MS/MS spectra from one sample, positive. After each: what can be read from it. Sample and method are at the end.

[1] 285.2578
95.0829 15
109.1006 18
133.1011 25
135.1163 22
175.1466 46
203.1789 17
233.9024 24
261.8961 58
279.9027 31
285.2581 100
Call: Ion formula probably C21H33+. The call may need more than this one scan. RT = 581 s

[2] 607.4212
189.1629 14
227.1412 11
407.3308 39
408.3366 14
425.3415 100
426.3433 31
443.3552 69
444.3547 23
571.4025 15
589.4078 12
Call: Likely formula C35H58O8 ([M+H]+, ion C35H59O8+). RT = 274 s

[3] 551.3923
117.0908 1
142.9400 1
215.0165 22 C6H8NaO7+
216.0208 1
327.1422 22 C14H24NaO7+
328.1469 2
439.2666 15 C22H40NaO7+
440.2683 2
549.4128 1
551.3923 100 C30H56NaO7+ precursor
Call: Likely formula C30H56O7 ([M+Na]+, ion C30H56NaO7+). (p = 0.83). RT = 548 s.
Chance of each structure for C30H56O7 [M+Na]+: tris(2-ethylhexyl) 2-hydroxypropane-1,2,3-tricarboxylate, CCCCC(CC)COC(=O)CC(O)(CC(=O)OCC(CC)CCCC)C(=O)OCC(CC)CCCC: 0.10; trioctan-3-yl 2-hydroxypropane-1,2,3-tricarboxylate, CCCCCC(CC)OC(=O)CC(O)(CC(=O)OC(CC)CCCCC)C(=O)OC(CC)CCCCC: 0.07; CC(C)(C)CC(C)(C)OC(=O)CC(O)(CC(=O)OC(C)(C)CC(C)(C)C)C(=O)OC(C)(C)CC(C)(C)C: 0.06; trioctan-4-yl 2-hydroxypropane-1,2,3-tricarboxylate, CCCCC(CCC)OC(=O)CC(O)(CC(=O)OC(CCC)CCCC)C(=O)OC(CCC)CCCC: 0.05; trioctan-2-yl 2-hydroxypropane-1,2,3-tricarboxylate, CCCCCCC(C)OC(=O)CC(O)(CC(=O)OC(C)CCCCCC)C(=O)OC(C)CCCCCC: 0.04; other: 0.68

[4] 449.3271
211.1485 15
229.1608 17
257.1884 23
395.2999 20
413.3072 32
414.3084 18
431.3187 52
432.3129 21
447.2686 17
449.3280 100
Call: Ion formula probably C27H45O5+. RT = 245 s

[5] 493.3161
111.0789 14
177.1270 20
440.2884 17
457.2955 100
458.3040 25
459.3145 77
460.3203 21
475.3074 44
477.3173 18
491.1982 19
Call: Ion formula C28H45O7+; adduct and structure open. RT = 182 s

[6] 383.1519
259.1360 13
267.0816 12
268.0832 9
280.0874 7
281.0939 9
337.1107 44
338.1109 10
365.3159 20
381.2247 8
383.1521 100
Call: Likely formula C22H23ClN2O2 ([M+H]+, ion C22H24ClN2O2+). RT = 252 s

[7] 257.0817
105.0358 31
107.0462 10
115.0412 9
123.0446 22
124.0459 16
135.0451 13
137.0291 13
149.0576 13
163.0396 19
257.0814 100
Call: Ion formula probably C15H13O4+. A better scan would help confirm this. RT = 196 s

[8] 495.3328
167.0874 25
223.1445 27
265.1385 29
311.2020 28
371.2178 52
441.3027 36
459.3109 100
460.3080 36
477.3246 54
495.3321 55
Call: Precursor loses 2 H2O to 459.3109. RT = 179 s

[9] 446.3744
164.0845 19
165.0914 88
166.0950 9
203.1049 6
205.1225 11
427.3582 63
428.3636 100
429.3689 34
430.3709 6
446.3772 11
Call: Precursor loses H2O to 428.3636. Low-mass fragments fit 165.0914 C10H13O2+. RT = 480 s

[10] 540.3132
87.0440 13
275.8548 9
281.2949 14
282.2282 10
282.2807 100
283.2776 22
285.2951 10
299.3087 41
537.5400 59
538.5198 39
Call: Low-mass fragments fit 87.0440 C4H7O2+. RT = 564 s

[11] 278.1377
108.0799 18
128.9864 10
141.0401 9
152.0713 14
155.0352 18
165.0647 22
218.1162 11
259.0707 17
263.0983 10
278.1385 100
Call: Precursor loses C2H4O2 to 218.1162. RT = 121 s

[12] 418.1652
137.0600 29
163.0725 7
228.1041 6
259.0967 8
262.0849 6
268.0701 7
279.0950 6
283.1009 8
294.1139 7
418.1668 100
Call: Low-mass fragments fit 137.0600 C8H9O2+. RT = 242 s

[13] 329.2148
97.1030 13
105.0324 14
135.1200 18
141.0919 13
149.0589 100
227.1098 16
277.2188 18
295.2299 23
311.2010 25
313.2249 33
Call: Ion formula probably C18H33O3S+. A better scan would help confirm this. RT = 312 s

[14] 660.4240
416.3243 3
437.2802 3 C30H38NaO+
454.2941 71
455.2972 21
456.3030 3
643.4584 11
657.4117 7
657.4681 4
658.4528 3
660.4235 100 C39H59NNaO6+ precursor
Call: Likely formula C39H59NO6 ([M+Na]+, ion C39H59NNaO6+). This ion alone may not settle the call. (p = 0.70). RT = 442 s

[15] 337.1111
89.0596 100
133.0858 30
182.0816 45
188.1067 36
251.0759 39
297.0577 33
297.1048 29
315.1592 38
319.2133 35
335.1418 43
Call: Low-mass fragments fit 133.0858 C6H13O3+, 89.0596 C4H9O2+. RT = 172 s

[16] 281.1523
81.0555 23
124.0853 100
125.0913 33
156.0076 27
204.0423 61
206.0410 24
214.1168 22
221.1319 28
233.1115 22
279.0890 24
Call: Precursor loses C2H4O2 to 221.1319. RT = 130 s

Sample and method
Organism or sample type: Homo sapiens
Instrument: maXis
Material: feces
Study: Danone fermentation study
Keywords: fecal, fermentation, fermented foods
